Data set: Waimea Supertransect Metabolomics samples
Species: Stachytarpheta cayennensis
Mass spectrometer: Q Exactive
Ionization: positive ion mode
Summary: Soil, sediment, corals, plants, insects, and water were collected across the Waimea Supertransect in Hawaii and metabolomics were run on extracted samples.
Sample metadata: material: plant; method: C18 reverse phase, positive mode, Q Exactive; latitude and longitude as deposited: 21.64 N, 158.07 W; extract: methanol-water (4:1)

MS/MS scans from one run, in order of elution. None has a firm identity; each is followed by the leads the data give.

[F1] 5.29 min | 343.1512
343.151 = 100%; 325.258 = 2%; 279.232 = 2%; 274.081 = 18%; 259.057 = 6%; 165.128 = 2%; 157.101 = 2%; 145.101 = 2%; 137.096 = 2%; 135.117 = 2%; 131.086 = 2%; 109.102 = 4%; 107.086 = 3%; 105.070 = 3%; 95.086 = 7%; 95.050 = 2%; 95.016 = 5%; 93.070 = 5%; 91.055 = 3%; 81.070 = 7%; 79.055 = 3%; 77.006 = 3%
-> Ion formula probably C18H24NaO5+. Estimated probability 0.67.
Fragment ions: 79.055 C6H7+; 81.070 C6H9+; 91.055 C7H7+; 93.070 C7H9+; 95.050 C6H7O+; 95.086 C7H11+; 105.070 C8H9+; 107.086 C8H11+; 109.102 C8H13+; 131.086 C10H11+; 135.117 C10H15+; 137.096 C9H13O+; 145.101 C11H13+; 157.101 C12H13+; 165.128 C11H17O+; 259.057 C12H12NaO5+ (C6H12 lost); 274.081 C13H15NaO5+•; 343.151 precursor

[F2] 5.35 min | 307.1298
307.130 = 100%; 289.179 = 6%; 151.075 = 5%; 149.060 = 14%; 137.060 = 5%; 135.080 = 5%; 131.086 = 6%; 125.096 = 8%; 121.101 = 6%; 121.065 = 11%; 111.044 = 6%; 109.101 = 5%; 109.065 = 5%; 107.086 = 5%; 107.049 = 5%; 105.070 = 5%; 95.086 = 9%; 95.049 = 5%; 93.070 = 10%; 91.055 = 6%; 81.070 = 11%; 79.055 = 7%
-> Low-mass fragments fit 131.086 C10H11+, 121.101 C9H13+, 109.101 C8H13+, 107.086 C8H11+, 105.070 C8H9+, 95.086 C7H11+, 93.070 C7H9+, 91.055 C7H7+, 81.070 C6H9+, 79.055 C6H7+. Often a marker: 91.055 (benzyl or tropylium); isomers are possible. Candidate ion formulas, none certain: C13H24O6P+ (score 0.22, explains 95%). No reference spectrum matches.

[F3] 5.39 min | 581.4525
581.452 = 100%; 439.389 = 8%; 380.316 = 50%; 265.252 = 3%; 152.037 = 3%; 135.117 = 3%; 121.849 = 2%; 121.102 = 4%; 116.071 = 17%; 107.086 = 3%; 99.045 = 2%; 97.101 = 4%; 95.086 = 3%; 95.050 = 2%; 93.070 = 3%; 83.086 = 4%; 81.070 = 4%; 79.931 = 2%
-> Low-mass fragments fit 135.117 C10H15+, 121.102 C9H13+, 116.071 C5H10NO2+, 107.086 C8H11+, 97.101 C7H13+, 95.086 C7H11+, 95.050 C6H7O+, 93.070 C7H9+, 83.086 C6H11+, 81.070 C6H9+. Candidate ion formulas, none certain: C33H61N2O6+ (score 0.31, explains 92%). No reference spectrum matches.
